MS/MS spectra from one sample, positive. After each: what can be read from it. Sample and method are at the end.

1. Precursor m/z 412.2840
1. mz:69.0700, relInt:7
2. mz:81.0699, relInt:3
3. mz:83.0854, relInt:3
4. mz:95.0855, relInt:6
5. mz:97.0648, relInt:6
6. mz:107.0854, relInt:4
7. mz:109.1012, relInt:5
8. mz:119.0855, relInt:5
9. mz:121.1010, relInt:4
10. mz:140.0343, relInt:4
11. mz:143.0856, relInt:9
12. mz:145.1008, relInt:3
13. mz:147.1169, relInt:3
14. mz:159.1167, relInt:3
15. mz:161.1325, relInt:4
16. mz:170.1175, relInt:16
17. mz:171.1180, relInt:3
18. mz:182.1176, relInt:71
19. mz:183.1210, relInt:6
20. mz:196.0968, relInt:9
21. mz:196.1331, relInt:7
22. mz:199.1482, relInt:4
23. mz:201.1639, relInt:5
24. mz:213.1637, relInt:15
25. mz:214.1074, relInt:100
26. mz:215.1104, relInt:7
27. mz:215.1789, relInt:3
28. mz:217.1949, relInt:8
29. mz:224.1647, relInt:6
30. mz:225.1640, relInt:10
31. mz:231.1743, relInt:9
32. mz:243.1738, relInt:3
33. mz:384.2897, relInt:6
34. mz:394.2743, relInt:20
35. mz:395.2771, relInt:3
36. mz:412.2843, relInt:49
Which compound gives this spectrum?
Losses from the precursor: H2O to 394.2743. The ion is C26H38NO3+. Class: Prenol lipids. (p = 0.99). Retention time: 11.4 min.

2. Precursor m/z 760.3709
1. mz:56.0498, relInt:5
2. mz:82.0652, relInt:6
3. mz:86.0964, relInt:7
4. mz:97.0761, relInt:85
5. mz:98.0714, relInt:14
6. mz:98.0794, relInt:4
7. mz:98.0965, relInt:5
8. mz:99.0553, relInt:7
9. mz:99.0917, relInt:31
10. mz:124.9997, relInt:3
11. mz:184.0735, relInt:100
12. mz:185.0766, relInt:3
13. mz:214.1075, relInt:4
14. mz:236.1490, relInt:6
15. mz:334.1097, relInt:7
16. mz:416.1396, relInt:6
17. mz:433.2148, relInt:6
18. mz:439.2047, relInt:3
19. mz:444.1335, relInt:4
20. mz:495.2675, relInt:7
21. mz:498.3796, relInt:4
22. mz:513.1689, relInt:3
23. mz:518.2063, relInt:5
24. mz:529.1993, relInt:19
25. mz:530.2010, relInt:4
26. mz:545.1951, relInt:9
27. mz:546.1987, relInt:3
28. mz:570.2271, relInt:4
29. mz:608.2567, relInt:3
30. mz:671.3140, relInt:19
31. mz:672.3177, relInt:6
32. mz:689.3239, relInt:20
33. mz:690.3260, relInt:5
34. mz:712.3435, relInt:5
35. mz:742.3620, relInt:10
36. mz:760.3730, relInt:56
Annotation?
Low-mass fragments fit 99.0917 C5H11N2+, 99.0553 C4H7N2O+, 98.0965 C6H12N+, 98.0714 C4H8N3+, 97.0761 C5H9N2+, 86.0964 C5H12N+, 82.0652 C5H8N+, 56.0498 C3H6N+. No formula scored well. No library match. Retention time: 11.4 min.

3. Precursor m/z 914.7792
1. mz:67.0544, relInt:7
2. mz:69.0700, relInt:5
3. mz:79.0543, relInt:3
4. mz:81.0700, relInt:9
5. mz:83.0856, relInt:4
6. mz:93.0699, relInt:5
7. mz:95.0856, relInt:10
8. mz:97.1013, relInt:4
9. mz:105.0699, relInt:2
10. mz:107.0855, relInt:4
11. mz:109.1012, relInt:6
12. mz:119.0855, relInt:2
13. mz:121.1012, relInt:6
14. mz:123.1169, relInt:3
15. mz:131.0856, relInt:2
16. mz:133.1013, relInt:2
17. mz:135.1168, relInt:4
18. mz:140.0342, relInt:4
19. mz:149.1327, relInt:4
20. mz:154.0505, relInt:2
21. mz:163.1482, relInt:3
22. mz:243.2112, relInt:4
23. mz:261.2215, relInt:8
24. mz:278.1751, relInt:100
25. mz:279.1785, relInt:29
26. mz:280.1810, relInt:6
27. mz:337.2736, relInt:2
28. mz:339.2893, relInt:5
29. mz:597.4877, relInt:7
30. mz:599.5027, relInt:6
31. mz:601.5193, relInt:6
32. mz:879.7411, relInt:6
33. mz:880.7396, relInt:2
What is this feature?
The ion is C57H104NO7+. A better scan would help confirm this. (p = 0.94). Retention time: 11.4 min.

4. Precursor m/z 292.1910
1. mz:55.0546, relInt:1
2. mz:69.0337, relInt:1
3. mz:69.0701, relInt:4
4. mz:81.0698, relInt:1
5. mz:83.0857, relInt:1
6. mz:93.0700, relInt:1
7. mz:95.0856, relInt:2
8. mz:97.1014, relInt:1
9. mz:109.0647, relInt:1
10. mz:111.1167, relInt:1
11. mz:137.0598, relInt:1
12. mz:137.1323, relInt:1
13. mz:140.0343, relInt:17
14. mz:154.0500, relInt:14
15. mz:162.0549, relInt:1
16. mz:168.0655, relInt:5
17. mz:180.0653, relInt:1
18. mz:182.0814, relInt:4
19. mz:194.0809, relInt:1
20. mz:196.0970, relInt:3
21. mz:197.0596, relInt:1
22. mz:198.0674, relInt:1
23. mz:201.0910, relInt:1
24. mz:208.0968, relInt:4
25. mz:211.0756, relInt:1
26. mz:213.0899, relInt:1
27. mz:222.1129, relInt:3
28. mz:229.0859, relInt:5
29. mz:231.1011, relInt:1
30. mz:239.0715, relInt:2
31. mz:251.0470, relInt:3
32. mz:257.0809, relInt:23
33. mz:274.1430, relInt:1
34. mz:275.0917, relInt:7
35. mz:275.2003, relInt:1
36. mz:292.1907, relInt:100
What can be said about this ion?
C17H26NO3+; most likely C17H25NO3 as [M+H]+. No structure assigned. (p = 0.95). Retention time: 11.5 min.
Chance of each structure for C17H25NO3 [M+H]+: Fusaricide, CCC1Oc2ccn(O)c(=O)c2C2C(C)CC(C)CC12C: 0.22 | Chromenopyridin A, COn1ccc2c(c1=O)C1C(C)CC(C)CC1(C)C(C)O2: 0.03 | CCC1CC(C)CC2(C)C(C)Oc3ccn(O)c(=O)c3C12 (in silico): 0.03 | something else: 0.72

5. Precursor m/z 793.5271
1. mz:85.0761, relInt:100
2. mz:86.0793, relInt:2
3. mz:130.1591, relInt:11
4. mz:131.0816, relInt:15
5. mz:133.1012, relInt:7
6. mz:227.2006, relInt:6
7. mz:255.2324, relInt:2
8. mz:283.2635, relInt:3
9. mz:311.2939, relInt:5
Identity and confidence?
Low-mass fragments fit 133.1012 C10H13+, 131.0816 C5H11N2O2+, 130.1591 C8H20N+, 85.0761 C4H9N2+. No formula scored well. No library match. Retention time: 11.5 min.

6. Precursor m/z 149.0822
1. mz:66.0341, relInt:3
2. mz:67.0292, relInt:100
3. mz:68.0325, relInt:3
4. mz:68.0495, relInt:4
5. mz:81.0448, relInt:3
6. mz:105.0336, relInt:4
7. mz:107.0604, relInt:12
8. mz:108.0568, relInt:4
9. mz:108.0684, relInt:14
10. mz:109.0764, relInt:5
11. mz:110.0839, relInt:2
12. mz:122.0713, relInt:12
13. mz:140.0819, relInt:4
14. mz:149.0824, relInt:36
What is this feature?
Losses from the precursor: HCN to 122.0713. Main product ions: 122.0713 C6H8N3+, 109.0764 C6H9N2+, 107.0604 C6H7N2+, 67.0292 C3H3N2+. C7H9N4+; most likely C7H8N4 as [M+H]+. No structure assigned. (p = 0.80). Retention time: 11.5 min.
Chance of each structure for C7H8N4 [M+H]+: (4,6-Dimethylpyrimidin-2-yl)cyanamide, Cc1cc(C)nc(NC#N)n1: 0.09 | (2,6-dimethylpyrimidin-4-yl)cyanamide, Cc1cc(NC#N)nc(C)n1: 0.09 | 5,7-dimethyl-[1,2,4]triazolo[1,5-a]pyrimidine, Cc1cc(C)n2ncnc2n1: 0.06 | something else: 0.76

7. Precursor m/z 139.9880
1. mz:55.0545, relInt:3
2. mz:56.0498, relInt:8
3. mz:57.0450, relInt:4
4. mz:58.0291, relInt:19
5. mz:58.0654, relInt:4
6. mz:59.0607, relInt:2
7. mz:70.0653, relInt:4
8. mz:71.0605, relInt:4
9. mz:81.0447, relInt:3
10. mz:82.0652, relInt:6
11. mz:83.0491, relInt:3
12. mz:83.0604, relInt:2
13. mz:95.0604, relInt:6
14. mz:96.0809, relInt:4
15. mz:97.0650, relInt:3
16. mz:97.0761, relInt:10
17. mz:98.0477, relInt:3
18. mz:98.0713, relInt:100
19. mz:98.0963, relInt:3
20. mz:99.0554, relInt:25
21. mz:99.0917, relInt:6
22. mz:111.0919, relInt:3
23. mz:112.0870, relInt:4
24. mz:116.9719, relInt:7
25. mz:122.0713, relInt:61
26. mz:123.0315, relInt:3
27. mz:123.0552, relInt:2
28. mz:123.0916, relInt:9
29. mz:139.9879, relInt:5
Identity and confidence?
No formula scored well. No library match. Retention time: 11.5 min.

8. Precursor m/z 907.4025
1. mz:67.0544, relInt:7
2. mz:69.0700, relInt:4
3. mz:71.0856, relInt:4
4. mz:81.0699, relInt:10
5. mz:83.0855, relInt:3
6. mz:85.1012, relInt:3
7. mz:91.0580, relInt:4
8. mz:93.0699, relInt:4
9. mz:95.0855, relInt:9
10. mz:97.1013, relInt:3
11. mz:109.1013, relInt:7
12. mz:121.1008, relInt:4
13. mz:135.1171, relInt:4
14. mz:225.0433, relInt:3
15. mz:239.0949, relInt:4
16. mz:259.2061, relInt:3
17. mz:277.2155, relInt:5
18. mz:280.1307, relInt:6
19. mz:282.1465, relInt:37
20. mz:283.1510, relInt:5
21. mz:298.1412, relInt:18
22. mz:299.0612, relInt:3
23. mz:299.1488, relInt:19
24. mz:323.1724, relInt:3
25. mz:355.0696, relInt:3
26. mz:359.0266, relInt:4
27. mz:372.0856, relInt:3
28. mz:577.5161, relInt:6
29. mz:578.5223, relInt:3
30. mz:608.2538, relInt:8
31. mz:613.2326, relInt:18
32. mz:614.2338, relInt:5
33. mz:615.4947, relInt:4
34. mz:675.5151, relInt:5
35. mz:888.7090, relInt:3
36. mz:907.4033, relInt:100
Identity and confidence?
Low-mass fragments fit 121.1008 C9H13+, 109.1013 C8H13+, 95.0855 C7H11+, 93.0699 C7H9+, 81.0699 C6H9+, 71.0856 C5H11+, 69.0700 C5H9+, 67.0544 C5H7+. No formula scored well. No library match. Retention time: 11.5 min.

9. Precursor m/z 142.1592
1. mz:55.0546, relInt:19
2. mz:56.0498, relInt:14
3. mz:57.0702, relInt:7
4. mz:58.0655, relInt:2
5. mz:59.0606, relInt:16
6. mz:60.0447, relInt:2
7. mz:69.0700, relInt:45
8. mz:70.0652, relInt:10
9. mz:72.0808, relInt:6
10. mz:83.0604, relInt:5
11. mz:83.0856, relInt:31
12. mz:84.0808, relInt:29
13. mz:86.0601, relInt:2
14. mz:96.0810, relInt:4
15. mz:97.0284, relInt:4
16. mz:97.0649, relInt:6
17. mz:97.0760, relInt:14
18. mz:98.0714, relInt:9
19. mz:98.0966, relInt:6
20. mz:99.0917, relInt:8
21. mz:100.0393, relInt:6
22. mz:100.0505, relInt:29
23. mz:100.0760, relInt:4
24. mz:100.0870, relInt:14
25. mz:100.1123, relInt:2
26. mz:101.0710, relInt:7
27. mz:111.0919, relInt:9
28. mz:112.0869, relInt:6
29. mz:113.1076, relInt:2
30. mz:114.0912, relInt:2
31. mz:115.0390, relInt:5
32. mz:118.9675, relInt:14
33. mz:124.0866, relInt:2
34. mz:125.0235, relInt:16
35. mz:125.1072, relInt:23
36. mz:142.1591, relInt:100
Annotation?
Losses from the precursor: C3H9N to 83.0856. The ion is C9H20N+. Retention time: 11.5 min.

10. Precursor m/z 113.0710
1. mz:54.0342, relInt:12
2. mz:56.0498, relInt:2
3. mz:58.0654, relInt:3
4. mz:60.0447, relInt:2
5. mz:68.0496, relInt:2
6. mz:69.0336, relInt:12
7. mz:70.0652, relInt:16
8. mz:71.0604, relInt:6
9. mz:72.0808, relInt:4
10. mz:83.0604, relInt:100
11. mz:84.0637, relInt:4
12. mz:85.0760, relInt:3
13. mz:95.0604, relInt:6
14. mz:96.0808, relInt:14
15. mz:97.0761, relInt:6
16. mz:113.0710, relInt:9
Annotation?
Losses from the precursor: CH2O to 83.0604, HNCO to 70.0652. Assigned ions: 83.0604 C4H7N2+, 70.0652 C4H8N+, 69.0336 C4H5O+. C5H9N2O+; most likely C5H8N2O as [M+H]+. No structure assigned. (p = 0.76). Retention time: 11.6 min.

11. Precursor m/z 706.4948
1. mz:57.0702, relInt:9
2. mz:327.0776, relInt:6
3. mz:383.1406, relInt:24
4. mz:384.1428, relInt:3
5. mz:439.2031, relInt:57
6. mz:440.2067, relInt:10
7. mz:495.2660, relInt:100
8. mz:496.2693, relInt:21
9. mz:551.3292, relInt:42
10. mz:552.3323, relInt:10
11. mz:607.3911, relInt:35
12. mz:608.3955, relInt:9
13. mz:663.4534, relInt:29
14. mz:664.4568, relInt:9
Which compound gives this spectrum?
Low-mass fragments fit 57.0702 C4H9+. Ranked ion formulas (unconfirmed): C46H64N3O3+, score 0.23. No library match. Retention time: 11.6 min.

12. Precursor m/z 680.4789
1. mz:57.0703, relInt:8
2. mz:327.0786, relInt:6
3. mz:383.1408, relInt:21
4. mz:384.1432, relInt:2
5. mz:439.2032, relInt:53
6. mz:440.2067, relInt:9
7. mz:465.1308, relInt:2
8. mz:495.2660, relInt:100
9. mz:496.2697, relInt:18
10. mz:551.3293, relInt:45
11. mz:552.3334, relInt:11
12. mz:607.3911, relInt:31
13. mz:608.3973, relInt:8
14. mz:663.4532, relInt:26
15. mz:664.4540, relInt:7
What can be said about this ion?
Losses from the precursor: NH3 to 663.4532. Likely Tris(2,4-di-tert-butylphenyl)phosphate, CC(C)(C)c1ccc(OP(=O)(Oc2ccc(C(C)(C)C)cc2C(C)(C)C)Oc2ccc(C(C)(C)C)cc2C(C)(C)C)c(C(C)(C)C)c1 (C42H63O4P, [M+NH4]+). (p = 0.86). Retention time: 11.6 min.
Chance of each structure for C42H63O4P [M+NH4]+: Tris(2,4-di-tert-butylphenyl)phosphate, CC(C)(C)c1ccc(OP(=O)(Oc2ccc(C(C)(C)C)cc2C(C)(C)C)Oc2ccc(C(C)(C)C)cc2C(C)(C)C)c(C(C)(C)C)c1: 0.86 | something else: 0.14

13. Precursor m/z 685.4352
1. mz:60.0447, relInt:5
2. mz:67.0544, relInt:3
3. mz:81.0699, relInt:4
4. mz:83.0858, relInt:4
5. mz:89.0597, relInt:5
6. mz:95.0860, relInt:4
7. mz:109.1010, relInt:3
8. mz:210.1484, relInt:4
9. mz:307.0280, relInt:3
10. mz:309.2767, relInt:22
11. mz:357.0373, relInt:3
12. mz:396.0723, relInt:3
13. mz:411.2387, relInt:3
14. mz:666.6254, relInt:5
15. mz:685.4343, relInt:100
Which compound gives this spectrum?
The ion is C42H63NaO4P+. Another ion of the same compound would help confirm this. Retention time: 11.6 min.

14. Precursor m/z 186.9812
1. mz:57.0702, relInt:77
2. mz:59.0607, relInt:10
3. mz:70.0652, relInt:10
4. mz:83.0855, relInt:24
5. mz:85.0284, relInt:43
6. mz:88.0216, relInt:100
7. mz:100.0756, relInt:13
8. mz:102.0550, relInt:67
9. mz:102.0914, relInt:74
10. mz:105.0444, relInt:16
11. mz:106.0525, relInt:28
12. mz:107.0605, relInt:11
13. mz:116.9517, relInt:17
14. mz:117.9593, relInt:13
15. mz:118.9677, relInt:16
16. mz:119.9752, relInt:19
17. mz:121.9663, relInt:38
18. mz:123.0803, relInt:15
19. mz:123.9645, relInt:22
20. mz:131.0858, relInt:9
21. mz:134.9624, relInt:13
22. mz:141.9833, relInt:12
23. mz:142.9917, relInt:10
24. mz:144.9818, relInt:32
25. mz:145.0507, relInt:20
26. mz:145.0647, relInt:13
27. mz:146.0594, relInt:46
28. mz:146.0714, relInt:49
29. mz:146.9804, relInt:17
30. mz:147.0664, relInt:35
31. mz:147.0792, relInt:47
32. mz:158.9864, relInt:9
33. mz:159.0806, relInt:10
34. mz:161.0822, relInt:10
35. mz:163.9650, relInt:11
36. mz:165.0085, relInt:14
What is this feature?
No formula scored well. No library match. Retention time: 11.6 min.

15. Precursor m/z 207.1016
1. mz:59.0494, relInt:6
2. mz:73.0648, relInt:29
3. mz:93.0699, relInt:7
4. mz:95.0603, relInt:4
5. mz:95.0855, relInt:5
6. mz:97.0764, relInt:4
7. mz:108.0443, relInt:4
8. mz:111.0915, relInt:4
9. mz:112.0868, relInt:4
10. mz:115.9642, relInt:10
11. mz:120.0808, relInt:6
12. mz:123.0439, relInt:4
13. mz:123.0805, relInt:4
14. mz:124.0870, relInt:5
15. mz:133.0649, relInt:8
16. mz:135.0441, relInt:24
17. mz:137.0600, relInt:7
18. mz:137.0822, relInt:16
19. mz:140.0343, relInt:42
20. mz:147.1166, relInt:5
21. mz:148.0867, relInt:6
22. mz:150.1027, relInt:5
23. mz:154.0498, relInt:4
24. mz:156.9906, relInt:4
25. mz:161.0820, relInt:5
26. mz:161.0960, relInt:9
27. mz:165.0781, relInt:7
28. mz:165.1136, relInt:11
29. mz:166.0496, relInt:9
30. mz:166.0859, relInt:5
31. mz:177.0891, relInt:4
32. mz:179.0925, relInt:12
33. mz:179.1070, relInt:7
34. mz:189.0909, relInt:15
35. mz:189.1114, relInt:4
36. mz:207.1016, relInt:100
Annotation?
Losses from the precursor: H2O to 189.0909, CO to 179.1070, CH2O2 to 161.0960. Low-mass fragments fit 150.1027 C8H12N3+, 148.0867 C8H10N3+, 147.1166 C11H15+, 137.0600 C8H9O2+, 95.0855 C7H11+, 93.0699 C7H9+, 73.0648 C4H9O+, 59.0494 C3H7O+. No formula scored well. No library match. Retention time: 11.6 min.

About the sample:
MS platform: Q Exactive
Extract: ethyl acetate
Method: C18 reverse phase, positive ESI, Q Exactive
Material: fungal culture extract
Run type: medium control
Time: 3 weeks
Project: Chemical and Genetic Fungal Diversity
